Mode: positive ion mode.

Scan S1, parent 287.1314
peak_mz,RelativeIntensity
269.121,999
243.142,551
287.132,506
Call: Losses from the precursor: H2O to 269.121, CO2 to 243.142. Formula candidates: C14H23O4S+ 0.47. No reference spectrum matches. Eluted at 167 s.

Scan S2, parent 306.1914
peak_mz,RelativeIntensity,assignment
188.071,999,
205.098,475,
274.127,405,
115.075,348,C6H11O2+
97.065,271,C6H9O+
225.112,230,C12H17O4+ loss of C2H11NO2
253.108,185,
113.060,179,C6H9O2+
211.133,177,C12H19O3+ loss of C2H9NO3
123.081,171,
207.101,165,C12H15O3+ loss of C2H13NO3
246.132,165,
153.091,164,C9H13O2+
179.107,157,C11H15O2+
Call: Best ion formula, uncertain: C14H28NO6+. The call may need more than this one scan. Eluted at 183 s.

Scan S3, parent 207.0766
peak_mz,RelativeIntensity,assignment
115.076,999,
207.077,919,C10H11N2O3+ precursor
161.071,831,C9H9N2O+ loss of CH2O2
97.065,174,C6H9O+
179.082,128,C9H11N2O2+ loss of CO
133.076,102,C8H9N2+ loss of C2H2O3
95.086,93,C7H11+
147.081,88,
105.070,82,C8H9+
189.067,81,
161.096,79,
97.101,65,
99.081,55,
119.086,54,C9H11+ loss of CN2O3
Call: The ion is C10H11N2O3+. Eluted at 181 s.

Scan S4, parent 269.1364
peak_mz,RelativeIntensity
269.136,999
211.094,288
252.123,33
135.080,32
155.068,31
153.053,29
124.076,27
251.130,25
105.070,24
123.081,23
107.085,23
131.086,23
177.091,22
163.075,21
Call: Low-mass fragments fit 135.080 C9H11O+, 131.086 C10H11+, 124.076 C7H10NO+, 107.085 C8H11+, 105.070 C8H9+. Formula: undetermined. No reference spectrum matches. Eluted at 165 s.

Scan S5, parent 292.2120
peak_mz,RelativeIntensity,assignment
211.133,999,C12H19O3+ loss of C2H11NO2
153.091,912,C9H13O2+
193.122,704,C12H17O2+ loss of C2H13NO3
101.060,524,C5H9O2+
97.065,519,C6H9O+
151.112,426,C10H15O+
113.060,420,C6H9O2+
239.128,413,
111.080,407,C7H11O+
115.075,387,C6H11O2+
109.101,336,C8H13+
175.112,295,C12H15O+
171.102,273,
131.070,240,C6H11O3+
Call: Best ion formula, uncertain: C14H30NO5+. Eluted at 167 s.

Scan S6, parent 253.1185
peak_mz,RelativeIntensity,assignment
166.086,999,C9H12NO2+ loss of C3H5NO2
120.081,790,C8H10N+
207.113,272,C11H15N2O2+ loss of CH2O2
253.122,259,
103.039,147,C4H7O3+
235.110,115,
197.117,77,C11H17O3+ loss of CN2O
89.060,73,C4H9O2+
87.044,69,C4H7O2+
87.055,46,C3H7N2O+
131.070,45,C6H11O3+
Call: [M+H]+ of C12H16N2O4; probably Ser-phe, NC(CO)C(=O)NC(Cc1ccccc1)C(=O)O or a near isomer. Eluted at 131 s.
Chance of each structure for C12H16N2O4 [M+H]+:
Ser-phe, NC(CO)C(=O)NC(Cc1ccccc1)C(=O)O, p=0.88
not listed, p=0.12

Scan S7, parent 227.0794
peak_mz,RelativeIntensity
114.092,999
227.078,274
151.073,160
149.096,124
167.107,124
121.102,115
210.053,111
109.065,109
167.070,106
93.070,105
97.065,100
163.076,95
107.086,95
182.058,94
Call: The ion is C11H12N2NaO2+. This ion alone may not settle the call. Eluted at 148 s.

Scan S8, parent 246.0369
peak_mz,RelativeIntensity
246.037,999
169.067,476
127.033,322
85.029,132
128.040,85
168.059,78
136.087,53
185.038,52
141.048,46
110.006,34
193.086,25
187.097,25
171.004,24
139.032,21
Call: Low-mass fragments fit 85.029 C4H5O2+. Formula candidates: C8H12N3O2S2+ 0.41. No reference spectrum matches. Eluted at 113 s.

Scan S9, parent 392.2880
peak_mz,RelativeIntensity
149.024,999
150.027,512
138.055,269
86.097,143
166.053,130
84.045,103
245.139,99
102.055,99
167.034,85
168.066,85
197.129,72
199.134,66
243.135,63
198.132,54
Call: Low-mass fragments fit 168.066 C8H10NO3+, 138.055 C7H8NO2+, 102.055 C4H8NO2+, 86.097 C5H12N+, 84.045 C4H6NO+. Formula: undetermined. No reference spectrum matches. Eluted at 149 s.

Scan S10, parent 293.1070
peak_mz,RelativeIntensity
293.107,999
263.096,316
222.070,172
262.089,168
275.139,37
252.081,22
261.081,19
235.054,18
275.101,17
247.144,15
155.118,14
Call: Losses from the precursor: CH2O to 263.096. Formula candidates: C13H17N4O2S+ 0.73. Top candidate: [M+H]+ of C13H16N4O2S. If C13H17N4O2S+: peaks explained: 263.096 C12H15N4OS+, 261.081 C12H13N4OS+, 252.081 C11H14N3O2S+, 235.054 C11H11N2O2S+, 222.070 C10H12N3OS+. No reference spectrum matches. Eluted at 142 s.

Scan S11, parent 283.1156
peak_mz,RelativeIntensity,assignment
283.115,999,C12H20NaO6+ precursor
89.060,878,C4H9O2+
133.086,433,
152.032,172,
154.084,118,
265.113,106,
177.113,67,C8H17O4+
237.109,43,
123.079,43,
238.108,37,
163.074,36,C8H12NaO2+
266.101,35,
Call: Ion C12H20NaO6+, likely [M+Na]+ of C12H20O6; structure open. A better scan would help confirm this. Eluted at 154 s.

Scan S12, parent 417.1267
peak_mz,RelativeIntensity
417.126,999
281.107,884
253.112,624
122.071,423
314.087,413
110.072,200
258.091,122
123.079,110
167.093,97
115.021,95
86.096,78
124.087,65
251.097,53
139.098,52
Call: Low-mass fragments fit 167.093 C7H11N4O+, 139.098 C6H11N4+, 124.087 C6H10N3+, 122.071 C6H8N3+, 110.072 C5H8N3+, 86.096 C5H12N+. Formula candidates: C16H25N4O5S2+ 0.15. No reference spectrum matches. Eluted at 129 s.

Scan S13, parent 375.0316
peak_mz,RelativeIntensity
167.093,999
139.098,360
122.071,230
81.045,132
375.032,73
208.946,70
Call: Formula candidates: C9H13N4NaO9P+ 0.63; C16H12ClN4O3S+ 0.29. Top candidate: [M+Na]+ of C9H13N4O9P. If C9H13N4NaO9P+: assigned ions: 208.946 C2H3NaO8P+, 167.093 C7H11N4O+, 139.098 C6H11N4+, 122.071 C6H8N3+, 81.045 C4H5N2+. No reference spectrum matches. Eluted at 178 s.

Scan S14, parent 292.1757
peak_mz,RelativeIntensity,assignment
211.133,999,C12H19O3+ loss of CH7NO3
97.065,828,C6H9O+
153.091,719,C9H13O2+
115.075,611,C6H11O2+
155.107,572,C9H15O2+
101.060,568,C5H9O2+
193.123,555,C12H17O2+ loss of CH9NO4
109.102,382,C8H13+
111.081,315,C7H11O+
239.128,310,C13H19O4+ loss of 2 H2O + NH3
151.112,305,C10H15O+
113.060,299,C6H9O2+
239.092,291,
221.081,257,
Call: Best ion formula, uncertain: C13H26NO6+. Eluted at 154 s.

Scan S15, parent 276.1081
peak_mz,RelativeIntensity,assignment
138.055,999,C7H8NO2+
85.029,430,C4H5O2+
115.076,319,C6H11O2+
179.107,300,
144.066,205,C6H10NO3+
168.066,157,C8H10NO3+
126.055,143,C6H8NO2+
186.076,107,C8H12NO4+ loss of C3H6O3
137.096,75,
97.065,61,C6H9O+
199.095,54,
96.045,50,C5H6NO+
181.104,49,
98.060,47,C5H8NO+
Call: [M+H-H2O]+ of C11H19NO8; best candidate, uncertain: N-Acetylmuramic Acid, CC(=O)NC1C(O)OC(CO)C(O)C1OC(C)C(=O)O. Eluted at 92 s.
Chance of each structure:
N-Acetylmuramic Acid, CC(=O)NC1C(O)OC(CO)C(O)C1OC(C)C(=O)O as [M+H-H2O]+, p=0.61
CC(=O)N(C(=O)C(C)O)C1C(O)OC(CO)C(O)C1O as [M+H-H2O]+ (in silico), p=0.05
C=CC(=O)N(C(C)=O)C1C(O)OC(CO)C(O)C1O as [M+H]+, p=0.03
not listed, p=0.31

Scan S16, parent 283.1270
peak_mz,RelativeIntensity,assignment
89.060,999,C4H9O2+
133.086,489,
152.032,262,C5H7NNaO3+
154.084,200,C6H13NNaO2+
265.118,139,
177.112,71,C8H17O4+
237.108,60,
266.102,57,
238.107,48,
123.079,45,
Call: [M+Na]+ of C11H20N2O5; a weak lead is gamma-Glutamylleucine, CC(C)CC(NC(=O)CCC(N)C(=O)O)C(=O)O or something close to it. Likely class: Carboxylic acids and derivatives. Eluted at 155 s.
Chance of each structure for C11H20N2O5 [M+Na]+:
gamma-Glutamylleucine, CC(C)CC(NC(=O)CCC(N)C(=O)O)C(=O)O, p=0.19
2-[[(4S)-4-amino-4-carboxybutanoyl]amino]hexanoic acid, CCCCC(NC(=O)CCC(N)C(=O)O)C(=O)O, p=0.05
gamma-Glu-Ile, CCC(C)C(NC(=O)CCC(N)C(=O)O)C(=O)O, p=0.03
not listed, p=0.73

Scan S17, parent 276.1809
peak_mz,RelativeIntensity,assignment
241.107,999,
195.102,769,C11H15O3+ loss of C2H11NO2
223.097,756,
188.071,750,
123.081,726,
155.071,687,
135.081,595,C9H11O+
213.112,576,C11H17O4+ loss of C2H9NO
107.086,570,C8H11+
139.075,561,C8H11O2+
177.091,546,C11H13O2+ loss of C2H13NO3
153.091,524,
95.049,459,C6H7O+
97.065,454,C6H9O+
Call: Best ion formula, uncertain: C13H26NO5+. This ion alone may not settle the call. Eluted at 166 s.

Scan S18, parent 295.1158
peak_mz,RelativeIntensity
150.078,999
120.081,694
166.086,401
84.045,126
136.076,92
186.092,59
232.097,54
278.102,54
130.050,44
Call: Low-mass fragments fit 166.086 C9H12NO2+, 150.078 C6H8N5+, 136.076 C8H10NO+, 120.081 C8H10N+, 84.045 C4H6NO+. Formula: undetermined. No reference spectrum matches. Eluted at 175 s.

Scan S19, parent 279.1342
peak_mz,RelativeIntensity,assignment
147.092,999,C9H11N2+ (*n1cnc2cc(C)c(C)cc21)
149.024,129,C8H5O3+
279.134,127,C14H19N2O4+ precursor
Call: Likely alpha-ribazole, Cc1cc2ncn(C3OC(CO)C(O)C3O)c2cc1C (C14H18N2O4, [M+H]+). Eluted at 160 s.
Chance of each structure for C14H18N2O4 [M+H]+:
alpha-ribazole, Cc1cc2ncn(C3OC(CO)C(O)C3O)c2cc1C, p=0.79
not listed, p=0.21

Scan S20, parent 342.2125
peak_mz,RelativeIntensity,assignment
103.039,999,C4H7O3+
297.155,973,C12H25O8+ loss of C2H7N
89.060,589,C4H9O2+
133.086,370,
87.044,328,C4H7O2+
131.071,241,C6H11O3+
177.112,205,C8H17O4+
175.097,178,C8H15O4+
307.120,151,
251.148,142,C11H23O6+ loss of C3H9NO2
269.159,138,C11H25O7+ loss of C3H7NO
325.135,136,
279.143,112,
147.065,111,C6H11O4+
Call: [M+NH4]+ of C14H28O8; a weak lead is CCOC(=O)COCCOCCOCCOCCOCCO or something close to it. Eluted at 174 s.
Chance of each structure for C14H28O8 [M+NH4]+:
CCOC(=O)COCCOCCOCCOCCOCCO, p=0.42
not listed, p=0.58

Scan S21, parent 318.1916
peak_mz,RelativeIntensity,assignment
97.065,999,C6H9O+
199.097,910,C10H15O4+
101.060,879,C5H9O2+
239.128,839,C13H19O4+ loss of C2H9NO2
141.055,683,C7H9O3+
267.086,680,
221.117,678,C13H17O3+ loss of C2H11NO3
125.060,673,C7H9O2+
139.075,644,C8H11O2+
123.080,619,
113.060,594,C6H9O2+
181.086,588,
257.139,582,C13H21O5+ loss of C2H7NO
173.092,576,
Call: Best ion formula, uncertain: C15H28NO6+. Eluted at 184 s.

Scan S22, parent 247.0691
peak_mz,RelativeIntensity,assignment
85.029,999,C4H5O2+
86.032,446,
247.071,203,C10H12N2NaO4+ precursor
188.100,190,
202.098,93,
187.097,86,
124.087,72,
219.125,54,
153.091,49,
174.103,49,
229.135,46,
111.081,41,C7H11O+
Call: Ion C10H12N2NaO4+, likely [M+Na]+ of C10H12N2O4; structure open. This ion alone may not settle the call. Eluted at 181 s.

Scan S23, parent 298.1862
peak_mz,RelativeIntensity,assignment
253.130,999,
103.039,668,C4H7O3+
207.123,525,C9H19O5+ loss of C3H9NO2
133.086,489,
110.071,414,
124.087,411,
89.060,378,C4H9O2+
87.044,336,C4H7O2+
235.118,305,C10H19O6+ loss of C2H9NO
123.080,289,
281.107,289,
131.070,275,C6H11O3+
136.062,216,
121.086,208,
Call: The ion is C12H28NO7+. Eluted at 147 s.
Chance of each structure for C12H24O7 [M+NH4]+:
CCOC(=O)COCCOCCOCCOCCO, p=0.10
not listed, p=0.90

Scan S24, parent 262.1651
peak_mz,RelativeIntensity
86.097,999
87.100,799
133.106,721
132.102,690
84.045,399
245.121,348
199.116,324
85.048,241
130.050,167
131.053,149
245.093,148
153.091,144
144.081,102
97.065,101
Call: Ion C12H24NO5+, likely [M+H]+ of C12H23NO5; structure open. Eluted at 152 s.

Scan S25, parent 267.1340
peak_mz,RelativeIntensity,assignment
166.087,999,C9H12NO2+
120.081,725,C8H10N+
267.134,469,C13H19N2O4+ precursor
221.129,212,C12H17N2O2+ loss of CH2O2
249.124,205,C13H17N2O3+ loss of H2O
103.039,101,C4H7O3+
250.107,52,C13H16NO4+ loss of NH3
203.118,48,C12H15N2O+ loss of CH2O2 + H2O
122.071,44,
235.109,41,C12H15N2O3+ loss of CH4O
176.108,41,C11H14NO+ loss of C2H5NO3
Call: [M+H]+ of C13H18N2O4; probably H-Thr-Phe-OH, CC(O)C(N)C(=O)NC(Cc1ccccc1)C(=O)O or a near isomer. Eluted at 144 s.
Chance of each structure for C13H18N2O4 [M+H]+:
H-Thr-Phe-OH, CC(O)C(N)C(=O)NC(Cc1ccccc1)C(=O)O, p=0.83
not listed, p=0.17

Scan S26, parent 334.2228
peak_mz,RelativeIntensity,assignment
113.060,999,C6H9O2+
211.133,920,
139.075,787,C8H11O2+
131.071,760,C6H11O3+
281.102,752,
253.144,688,C14H21O4+ loss of C2H11NO2
151.112,656,C10H15O+
123.080,549,
195.102,539,
235.134,491,C14H19O3+ loss of C2H13NO3
253.107,473,
111.081,454,C7H11O+
97.065,421,C6H9O+
179.107,420,C11H15O2+
Call: Best ion formula, uncertain: C16H32NO6+. The call may need more than this one scan. Eluted at 165 s.

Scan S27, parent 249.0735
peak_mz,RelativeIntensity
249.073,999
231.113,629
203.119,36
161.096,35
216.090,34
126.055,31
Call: The ion is C11H14NaO5+. This ion alone may not settle the call. Eluted at 159 s.

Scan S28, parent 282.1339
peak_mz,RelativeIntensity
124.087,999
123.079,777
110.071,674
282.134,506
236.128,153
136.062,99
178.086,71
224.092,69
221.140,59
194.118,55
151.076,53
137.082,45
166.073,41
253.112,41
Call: Ion C14H20NO5+, likely [M+H]+ of C14H19NO5; structure open. Eluted at 116 s.

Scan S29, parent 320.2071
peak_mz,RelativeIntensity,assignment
239.128,999,C13H19O4+ loss of C2H11NO2
97.065,707,C6H9O+
199.097,659,
173.092,636,
267.087,599,
285.098,563,
125.060,561,C7H9O2+
221.117,538,C13H17O3+ loss of C2H13NO3
267.122,492,
109.065,481,C7H9O+
123.080,475,
111.081,458,C7H11O+
101.060,455,C5H9O2+
115.075,449,C6H11O2+
Call: Best ion formula, uncertain: C15H30NO6+. The call may need more than this one scan. Eluted at 178 s.

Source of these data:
Organism: Pseudo-nitzschia cuspidata
Instrument: Q Exactive
Run details: treatment: jasmonic acid; method: Q Exactive
Data set: 220420 PcuspJA EnvMetabOrbi
Keywords: Ocean
MassIVE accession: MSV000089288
